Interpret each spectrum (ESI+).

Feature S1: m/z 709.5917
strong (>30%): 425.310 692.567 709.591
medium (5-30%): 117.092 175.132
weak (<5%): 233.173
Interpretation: Mass differences fit NH3 to 692.567. Fragments with one fitting formula: 117.092 C6H13O2+. RT 224 s.

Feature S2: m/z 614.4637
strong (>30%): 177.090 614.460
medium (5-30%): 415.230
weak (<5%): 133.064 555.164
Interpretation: Formula candidates: C40H60N3O2+ (58% of fragment height). RT 234 s.

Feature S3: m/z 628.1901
strong (>30%): 223.063 355.070 371.101 445.118 628.195
medium (5-30%): 266.999 281.053 297.083 341.016 429.087 546.336 593.159 611.158 611.311
Interpretation: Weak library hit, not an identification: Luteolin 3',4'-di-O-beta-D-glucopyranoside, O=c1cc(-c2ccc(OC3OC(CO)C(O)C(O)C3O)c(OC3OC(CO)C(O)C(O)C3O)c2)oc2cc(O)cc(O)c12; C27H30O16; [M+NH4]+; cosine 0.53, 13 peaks. RT 237 s.

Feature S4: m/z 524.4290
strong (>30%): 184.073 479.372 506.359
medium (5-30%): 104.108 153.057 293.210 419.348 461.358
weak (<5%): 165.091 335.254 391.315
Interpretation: Mass differences fit C2H7N to 479.372. Fragments with one fitting formula: 104.108 C5H14NO+. RT 248 s.

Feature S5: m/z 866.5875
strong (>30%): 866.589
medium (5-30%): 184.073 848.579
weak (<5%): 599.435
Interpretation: Likely the lipid PC 40:6;O2 (C48H84NO10P, [M+H]+). RT 260 s.
Annotated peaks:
  m/z 184.073 C5H15NO4P+
  m/z 599.435 C37H59O6+
  m/z 848.579 C48H83NO9P+ (loss of H2O)
  m/z 866.589 C48H85NO10P+ (precursor)

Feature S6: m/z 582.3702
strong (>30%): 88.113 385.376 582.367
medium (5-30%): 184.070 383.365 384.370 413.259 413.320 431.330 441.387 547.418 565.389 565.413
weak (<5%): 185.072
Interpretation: Fragments with one fitting formula: 88.113 C5H14N+. RT 262 s.

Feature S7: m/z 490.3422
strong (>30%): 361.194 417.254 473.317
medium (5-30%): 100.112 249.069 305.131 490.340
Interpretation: Tentative composition C29H49NO3P+. RT 279 s.
Annotated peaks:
  m/z 305.131 C17H22O3P+
  m/z 361.194 C21H30O3P+
  m/z 417.254 C25H38O3P+ (loss of C4H11N)
  m/z 473.317 C29H46O3P+ (loss of NH3)
  m/z 490.340 C29H49NO3P+ (precursor)

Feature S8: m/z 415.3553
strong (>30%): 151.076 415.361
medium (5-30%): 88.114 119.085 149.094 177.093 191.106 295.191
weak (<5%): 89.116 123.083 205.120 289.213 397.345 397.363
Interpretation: Tentative composition C28H47O2+. RT 294 s.
Possible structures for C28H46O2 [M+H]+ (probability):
  CC(=CCCC1(C)CCc2cc(O)c(C)c(C)c2O1)CCCC(C)CCCC(C)C, p=15%
  CC(=CCCC(C)CCCC1(C)CCc2cc(O)c(C)c(C)c2O1)CCCC(C)C, p=9%
  CC(C)=CCCC(C)CCCC(C)CCCC1(C)CCc2cc(O)c(C)c(C)c2O1, p=8%
  CC(C)=CCCC(C)CCCC(C)CCCC1(C)CCc2c(C)c(O)cc(C)c2O1, p=8%
  CC(=CCCC1(C)CCc2c(C)c(O)cc(C)c2O1)CCCC(C)CCCC(C)C, p=8%
  none of these, p=52%
Annotated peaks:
  m/z 119.085 C9H11+
  m/z 151.076 C9H11O2+
  m/z 191.106 C12H15O2+
  m/z 397.345 C28H45O+ (loss of H2O)
  m/z 415.361 C28H47O2+ (precursor)

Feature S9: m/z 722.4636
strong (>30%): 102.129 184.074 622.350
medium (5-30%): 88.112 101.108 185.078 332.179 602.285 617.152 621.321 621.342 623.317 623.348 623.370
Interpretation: Fragments with one fitting formula: 102.129 C6H16N+, 101.108 C5H13N2+, 88.112 C5H14N+. RT 323 s.

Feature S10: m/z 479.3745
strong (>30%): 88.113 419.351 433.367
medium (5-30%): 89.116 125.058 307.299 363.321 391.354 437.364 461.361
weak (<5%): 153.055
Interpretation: Ion formula C29H51O5+; adduct and structure open. RT 327 s.

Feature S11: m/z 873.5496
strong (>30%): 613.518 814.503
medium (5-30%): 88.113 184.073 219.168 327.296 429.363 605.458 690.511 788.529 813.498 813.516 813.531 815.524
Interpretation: C46H82O13P+; most likely C46H81O13P as [M+H]+. No structure assigned. Likely class: Glycerophospholipids. RT 331 s.
Annotated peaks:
  m/z 605.458 C33H66O7P+
  m/z 613.518 C40H69O4+
  m/z 813.531 C44H78O11P+ (loss of C2H4O2)
  m/z 814.503 C43H75O12P+•

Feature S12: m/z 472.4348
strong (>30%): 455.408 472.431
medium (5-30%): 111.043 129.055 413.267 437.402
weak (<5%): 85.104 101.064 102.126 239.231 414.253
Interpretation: Mass differences fit NH3 to 455.408. Fragments with one fitting formula: 129.055 C6H9O3+. RT 337 s.

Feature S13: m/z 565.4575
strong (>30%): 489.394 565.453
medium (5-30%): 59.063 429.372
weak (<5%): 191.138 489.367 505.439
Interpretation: Formula candidates: C33H61N2O5+ (68% of fragment height). RT 340 s.

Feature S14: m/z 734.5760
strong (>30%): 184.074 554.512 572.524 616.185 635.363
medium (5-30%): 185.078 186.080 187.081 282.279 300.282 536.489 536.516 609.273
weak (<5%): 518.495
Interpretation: Mass differences fit C6H10O5 to 572.524, C6H12O6 to 554.512. RT 341 s.

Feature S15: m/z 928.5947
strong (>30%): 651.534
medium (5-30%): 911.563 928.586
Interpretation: Tentatively the lipid PI 40:6 (C49H83O13P, [M+NH4]+). RT 342 s.
Annotated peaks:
  m/z 911.563 C49H84O13P+ (loss of NH3)
  m/z 928.586 C49H87NO13P+ (precursor)

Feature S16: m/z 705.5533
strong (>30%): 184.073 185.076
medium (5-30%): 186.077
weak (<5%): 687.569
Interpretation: Tentatively the lipid SM 33:1;O3 (C38H77N2O7P, [M+H]+). RT 345 s.
Annotated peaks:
  m/z 184.073 C5H15NO4P+

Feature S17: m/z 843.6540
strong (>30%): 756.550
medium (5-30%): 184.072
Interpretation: C47H92N2O8P+; most likely C47H88NO8P as [M+NH4]+. No structure assigned. RT 347 s.
Annotated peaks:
  m/z 184.072 C5H15NO4P+
  m/z 756.550 C42H79NO8P+ (loss of C5H13N)

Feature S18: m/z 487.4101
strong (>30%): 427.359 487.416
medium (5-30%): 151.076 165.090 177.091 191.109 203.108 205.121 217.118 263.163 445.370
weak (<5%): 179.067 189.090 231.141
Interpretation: Tentative composition C32H55O3+. RT 347 s.
Possible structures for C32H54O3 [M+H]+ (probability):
  C=CCOCc1c(O)c(C)c(C)c2c1CCC(C)(CCCC(C)CCCC(C)CCCC(C)C)O2, p=21%
  Cc1c(C)c2c(c(C)c1OCC1CO1)CCC(C)(CCCC(C)CCCC(C)CCCC(C)C)O2, p=19%
  Cc1c(C)c2c(c(C)c1O)CC(CC1CO1)C(C)(CCCC(C)CCCC(C)CCCC(C)C)O2, p=8%
  Cc1c(C)c2c(c(C)c1O)CC(OC1CC1)C(C)(CCCC(C)CCCC(C)CCCC(C)C)O2, p=6%
  none of these, p=46%
Annotated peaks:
  m/z 151.076 C9H11O2+
  m/z 165.090 C10H13O2+
  m/z 177.091 C11H13O2+
  m/z 189.090 C12H13O2+
  m/z 203.108 C13H15O2+
  m/z 205.121 C13H17O2+
  m/z 263.163 C16H23O3+
  m/z 427.359 C29H47O2+ (loss of C3H8O)
  m/z 445.370 C29H49O3+ (loss of C3H6)
  m/z 487.416 C32H55O3+ (precursor)

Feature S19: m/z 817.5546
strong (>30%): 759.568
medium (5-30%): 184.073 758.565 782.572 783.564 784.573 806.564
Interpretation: Tentative composition C45H80NNaO8P+. What was isolated is the M+1 isotope of that ion. RT 369 s.

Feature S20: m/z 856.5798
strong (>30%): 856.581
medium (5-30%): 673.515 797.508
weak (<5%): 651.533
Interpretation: C48H84NNaO8P+; most likely C48H84NO8P as [M+Na]+. No structure assigned. RT 402 s.
Annotated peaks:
  m/z 797.508 C45H75NaO8P+ (loss of C3H9N)
  m/z 856.581 C48H84NNaO8P+ (precursor)

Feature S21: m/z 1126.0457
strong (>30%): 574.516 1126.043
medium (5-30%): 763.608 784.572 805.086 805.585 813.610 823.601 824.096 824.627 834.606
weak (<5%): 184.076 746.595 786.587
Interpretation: Ion formula C70H138N2NaO6+; adduct and structure open. Another ion of the same compound would help confirm this. Some main peaks are unassigned, so the spectrum may be mixed. RT 431 s.

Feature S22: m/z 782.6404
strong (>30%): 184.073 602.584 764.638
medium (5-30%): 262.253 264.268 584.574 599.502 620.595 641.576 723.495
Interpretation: Tentative composition C46H89NO6P+. Another ion of the same compound would help confirm this. RT 445 s.
Annotated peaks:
  m/z 184.073 C5H15NO4P+
  m/z 262.253 C18H32N+
  m/z 264.268 C18H34N+
  m/z 602.584 C40H76NO2+
  m/z 620.595 C40H78NO3+

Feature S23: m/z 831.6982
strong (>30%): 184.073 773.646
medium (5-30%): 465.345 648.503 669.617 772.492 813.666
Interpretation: C47H96N2O7P+; most likely C47H95N2O7P as [M+H]+. No structure assigned. A better scan would help confirm this. RT 450 s.
Annotated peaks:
  m/z 184.073 C5H15NO4P+
  m/z 465.345 C23H50N2O5P+
  m/z 773.646 C45H90O7P+ (loss of C2H6N2)

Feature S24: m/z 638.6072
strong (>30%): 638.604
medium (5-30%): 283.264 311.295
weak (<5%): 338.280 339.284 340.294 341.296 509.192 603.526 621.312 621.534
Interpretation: Tentative composition C40H80NO4+. RT 452 s.
Annotated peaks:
  m/z 283.264 C18H35O2+
  m/z 311.295 C20H39O2+
  m/z 638.604 C40H80NO4+ (precursor)

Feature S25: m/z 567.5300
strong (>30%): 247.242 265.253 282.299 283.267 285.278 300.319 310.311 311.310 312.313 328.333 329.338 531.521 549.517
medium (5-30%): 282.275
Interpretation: Tentative composition C36H71O4+. The call may need more than this one scan. RT 460 s.

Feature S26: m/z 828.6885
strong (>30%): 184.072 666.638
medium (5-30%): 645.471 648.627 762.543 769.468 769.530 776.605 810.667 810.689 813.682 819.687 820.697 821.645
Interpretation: Mass differences fit C6H10O5 to 666.638, C6H12O6 to 648.627. RT 461 s.

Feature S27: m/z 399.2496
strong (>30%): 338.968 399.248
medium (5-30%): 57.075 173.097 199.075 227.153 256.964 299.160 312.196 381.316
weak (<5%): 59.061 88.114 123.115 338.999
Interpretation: Best structure, with high confidence: Tri(butoxyethyl)phosphate, CCCCOCCOP(=O)(OCCOCCCC)OCCOCCCC (C18H39O7P, [M+H]+). RT 472 s.

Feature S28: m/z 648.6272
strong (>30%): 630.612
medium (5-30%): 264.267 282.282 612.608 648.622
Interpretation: Tentative composition C42H82NO3+. The call may need more than this one scan. RT 473 s.

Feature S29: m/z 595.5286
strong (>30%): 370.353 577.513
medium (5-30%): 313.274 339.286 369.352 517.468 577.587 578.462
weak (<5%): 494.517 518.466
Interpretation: Ion formula C37H71O5+; adduct and structure open. A better scan would help confirm this. RT 481 s.

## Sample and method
Species: Rattus norvegicus
Strain: high responder to training (HRT)
Method: RP LC-QTOF
Treatment: 8 weeks exercise training
Material: plasma
Sex: Female
Time: 106 week of age
Study: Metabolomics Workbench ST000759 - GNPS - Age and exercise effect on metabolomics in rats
